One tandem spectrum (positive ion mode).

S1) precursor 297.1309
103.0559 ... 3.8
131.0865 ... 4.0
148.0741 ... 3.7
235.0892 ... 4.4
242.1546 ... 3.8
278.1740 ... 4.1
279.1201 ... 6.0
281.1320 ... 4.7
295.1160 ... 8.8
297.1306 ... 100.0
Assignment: Tentative composition C13H22NaO6+. RT = 1.0 min

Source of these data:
Source: Atta texana
Acquired on: maXis
Study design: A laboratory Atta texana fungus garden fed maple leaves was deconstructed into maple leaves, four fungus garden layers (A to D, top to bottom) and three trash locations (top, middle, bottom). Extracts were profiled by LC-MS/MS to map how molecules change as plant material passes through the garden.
Setting: fungus garden layer C
Method: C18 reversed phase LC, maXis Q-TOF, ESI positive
Extract: dichloromethane-methanol (2:1)
Material: fungus garden
Study: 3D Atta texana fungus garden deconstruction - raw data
Tags: Atta texana, Fungus-growing Atta texana
